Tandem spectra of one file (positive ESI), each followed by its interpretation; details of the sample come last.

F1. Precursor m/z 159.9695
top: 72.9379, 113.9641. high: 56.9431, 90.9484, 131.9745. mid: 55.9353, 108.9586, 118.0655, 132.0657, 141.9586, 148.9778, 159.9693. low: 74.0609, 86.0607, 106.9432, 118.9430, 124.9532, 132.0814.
Reads as inorganic or metal-containing ion. Eluted at 195 s.

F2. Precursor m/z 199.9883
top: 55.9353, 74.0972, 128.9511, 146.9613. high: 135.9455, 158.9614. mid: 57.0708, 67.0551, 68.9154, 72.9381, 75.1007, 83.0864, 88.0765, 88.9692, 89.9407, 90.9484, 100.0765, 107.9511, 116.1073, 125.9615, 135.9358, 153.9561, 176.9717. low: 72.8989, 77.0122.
Reads as inorganic or metal-containing ion. Eluted at 195 s.

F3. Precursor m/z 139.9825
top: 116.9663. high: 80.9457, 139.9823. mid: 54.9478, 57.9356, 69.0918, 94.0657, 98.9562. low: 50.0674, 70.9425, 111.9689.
Reads as inorganic or metal-containing ion. Eluted at 195 s.

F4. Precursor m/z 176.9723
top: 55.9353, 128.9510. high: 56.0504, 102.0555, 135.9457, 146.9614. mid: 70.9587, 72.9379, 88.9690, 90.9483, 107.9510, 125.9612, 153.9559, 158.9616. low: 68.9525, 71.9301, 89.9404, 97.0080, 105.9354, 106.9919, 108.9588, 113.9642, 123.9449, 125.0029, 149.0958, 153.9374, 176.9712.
Reads as inorganic or metal-containing ion. Eluted at 196 s.

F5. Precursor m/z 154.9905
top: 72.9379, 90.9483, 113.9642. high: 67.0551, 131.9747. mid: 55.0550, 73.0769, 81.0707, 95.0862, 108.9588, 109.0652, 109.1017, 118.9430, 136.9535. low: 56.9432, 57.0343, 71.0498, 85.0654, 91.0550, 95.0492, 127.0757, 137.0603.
Probably not a sample metabolite as such: iron adduct ion, FeC4H7N2O+. Eluted at 197 s.

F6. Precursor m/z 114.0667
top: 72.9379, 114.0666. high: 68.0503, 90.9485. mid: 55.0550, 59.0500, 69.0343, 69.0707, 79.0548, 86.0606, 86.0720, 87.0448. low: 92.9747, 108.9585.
Ion formula probably C4H8N3O+. Eluted at 197 s.

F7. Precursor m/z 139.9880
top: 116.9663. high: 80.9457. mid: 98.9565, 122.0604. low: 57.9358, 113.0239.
Reads as inorganic or metal-containing ion. Eluted at 197 s.

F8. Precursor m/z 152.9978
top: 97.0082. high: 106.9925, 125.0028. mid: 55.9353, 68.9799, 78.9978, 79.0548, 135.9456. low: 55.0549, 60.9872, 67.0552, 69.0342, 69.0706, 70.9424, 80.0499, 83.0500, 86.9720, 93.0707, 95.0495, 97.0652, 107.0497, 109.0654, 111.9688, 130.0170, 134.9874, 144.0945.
Reads as metal adduct ion. Eluted at 198 s.

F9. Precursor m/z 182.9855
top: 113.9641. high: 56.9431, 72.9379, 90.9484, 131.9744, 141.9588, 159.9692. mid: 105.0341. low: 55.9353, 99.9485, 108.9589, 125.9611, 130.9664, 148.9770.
Reads as inorganic or metal-containing ion. Eluted at 199 s.

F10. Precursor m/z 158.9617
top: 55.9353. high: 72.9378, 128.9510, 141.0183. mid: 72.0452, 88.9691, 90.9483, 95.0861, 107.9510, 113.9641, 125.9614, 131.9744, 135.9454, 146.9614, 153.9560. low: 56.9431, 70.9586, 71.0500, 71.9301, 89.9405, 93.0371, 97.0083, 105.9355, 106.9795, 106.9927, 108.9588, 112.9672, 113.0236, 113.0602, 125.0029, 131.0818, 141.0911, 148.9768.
Probably not a sample metabolite as such: iron adduct ion, FeC3H5NO3+. Eluted at 199 s.

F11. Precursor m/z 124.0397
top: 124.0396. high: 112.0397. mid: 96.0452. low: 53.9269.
Likely formula C6H5NO2 ([M+H]+, ion C6H6NO2+). A better scan would help confirm this. Eluted at 199 s.
Chance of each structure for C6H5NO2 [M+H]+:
22% Picolinic acid, O=C(O)c1ccccn1
78% something else
Fragment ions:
124.0396: C6H6NO2+ precursor
96.0452: C5H6NO+ loss of CO

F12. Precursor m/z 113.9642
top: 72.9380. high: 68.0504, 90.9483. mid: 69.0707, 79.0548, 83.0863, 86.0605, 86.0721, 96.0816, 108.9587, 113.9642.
Probably not a sample metabolite as such: iron adduct ion, FeC2H4NO+. Eluted at 200 s.

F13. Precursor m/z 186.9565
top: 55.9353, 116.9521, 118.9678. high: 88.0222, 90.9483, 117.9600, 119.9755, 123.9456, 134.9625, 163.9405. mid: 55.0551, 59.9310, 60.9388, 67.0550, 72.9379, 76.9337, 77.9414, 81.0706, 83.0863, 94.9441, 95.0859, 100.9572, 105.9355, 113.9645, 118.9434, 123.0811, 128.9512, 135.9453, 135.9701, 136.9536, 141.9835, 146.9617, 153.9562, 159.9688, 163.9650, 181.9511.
Reads as inorganic or metal-containing ion. Eluted at 200 s.

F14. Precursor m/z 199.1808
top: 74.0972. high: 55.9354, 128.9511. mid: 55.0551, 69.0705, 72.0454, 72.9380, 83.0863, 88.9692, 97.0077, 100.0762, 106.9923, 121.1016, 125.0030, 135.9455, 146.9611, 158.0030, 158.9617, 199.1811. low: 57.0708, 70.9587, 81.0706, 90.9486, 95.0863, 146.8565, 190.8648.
Ion formula probably C11H23N2O+. Eluted at 200 s.
Chance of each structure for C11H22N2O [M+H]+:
35% 3-cyclohexyl-1,1-diethylurea, CCN(CC)C(=O)NC1CCCCC1
65% something else
Fragment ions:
199.1811: C11H23N2O+ precursor
121.1016: C9H13+ loss of C2H10N2O
100.0762: C5H10NO+ loss of C6H13N
95.0863: C7H11+
83.0863: C6H11+
81.0706: C6H9+
74.0972: C4H12N+
72.0454: C3H6NO+
69.0705: C5H9+
55.0551: C4H7+

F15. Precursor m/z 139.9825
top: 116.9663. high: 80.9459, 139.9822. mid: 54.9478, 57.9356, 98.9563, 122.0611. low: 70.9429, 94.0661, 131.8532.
Reads as inorganic or metal-containing ion. Eluted at 201 s.

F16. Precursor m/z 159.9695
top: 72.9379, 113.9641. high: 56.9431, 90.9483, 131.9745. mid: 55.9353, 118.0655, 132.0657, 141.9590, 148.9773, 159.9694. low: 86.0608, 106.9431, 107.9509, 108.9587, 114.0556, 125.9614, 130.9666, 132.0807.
Reads as inorganic or metal-containing ion. Eluted at 201 s.

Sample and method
Organism or sample type: Mus musculus
Instrument: Q Exactive
Preparation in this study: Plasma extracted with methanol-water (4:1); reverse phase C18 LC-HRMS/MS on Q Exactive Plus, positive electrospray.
Strain: C57Bl/6j
Material: blood plasma
Treatment: control diet
Extract: methanol-water (4:1)
Health: healthy
Method: C18 positive, Q Exactive Plus
Title: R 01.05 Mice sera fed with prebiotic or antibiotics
Tags: C57Bl/6, Mice, plasma
MassIVE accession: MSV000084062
